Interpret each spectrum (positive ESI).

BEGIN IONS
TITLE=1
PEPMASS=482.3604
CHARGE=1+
86.0965 12 C5H12N+
104.1068 100 C5H14NO+
184.0733 10 C5H15NO4P+
482.3588 11 C24H53NO6P+ precursor
END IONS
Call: Probably LPC O-16:0, C24H52NO6P, as [M+H]+. RT 335 s.

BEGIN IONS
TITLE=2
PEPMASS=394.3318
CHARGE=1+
71.0859 4 C5H11+
81.0699 9 C6H9+
82.0654 7 C5H8N+
94.0653 18 C6H8N+
120.0809 7 C8H10N+
126.0914 23 C7H12NO+
138.0912 100 C8H12NO+
156.1017 15 C8H14NO2+
263.0927 4
280.1197 4
END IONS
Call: Ion formula probably C24H44NO3+. RT 428 s.

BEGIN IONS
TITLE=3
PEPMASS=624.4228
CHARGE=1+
53.9474 6
85.0284 14 C4H5O2+
86.0965 11 C5H12N+
184.0730 100 C5H15NO4P+
281.1903 7 C20H25O+
516.6821 7
530.5818 7
618.0958 8
END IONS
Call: A weak lead: PC 23:0;O, C31H62NO9P, [M+H]+. RT 443 s.

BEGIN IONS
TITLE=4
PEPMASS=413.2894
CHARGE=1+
55.0184 7 C3H3O+
55.0547 8 C4H7+
57.0340 18 C3H5O+
57.0703 95 C4H9+
67.0545 17 C5H7+
69.0702 21 C5H9+
71.0858 70 C5H11+
73.0285 13 C3H5O2+
81.0699 39 C6H9+
83.0855 39 C6H11+
85.1012 56 C6H13+
93.0699 5 C7H9+
95.0854 55 C7H11+
97.1012 23 C7H13+
101.0232 85 C4H5O3+
109.1012 32 C8H13+
111.1161 5 C8H15+
121.1014 5 C9H13+
123.1167 12 C9H15+
135.1169 4 C10H15+
137.1321 8 C10H17+
157.0492 5 C7H9O4+
175.0599 44 C7H11O5+
239.2364 7 C16H31O+
257.2470 9 C16H33O2+
313.2731 100 C19H37O3+
395.3316 4
413.2888 58 C23H41O6+ precursor
END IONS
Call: Ion formula probably C23H41O6+. RT 470 s.

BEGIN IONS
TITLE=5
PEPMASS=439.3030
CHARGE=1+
57.0700 5 C4H9+
67.0545 11 C5H7+
69.0699 7 C5H9+
81.0700 16 C6H9+
83.0854 12 C6H11+
95.0855 9 C7H11+
101.0231 11 C4H5O3+
109.1012 10 C8H13+
126.9610 6
219.2508 6
339.2881 14 C21H39O3+
439.3017 100 C23H44NaO6+ precursor
END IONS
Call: Ion formula probably C23H44NaO6+. Another ion of the same compound would help confirm this. RT 477 s.

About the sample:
Source given for the study: environmental samples
Acquired on: Q Exactive
Sample: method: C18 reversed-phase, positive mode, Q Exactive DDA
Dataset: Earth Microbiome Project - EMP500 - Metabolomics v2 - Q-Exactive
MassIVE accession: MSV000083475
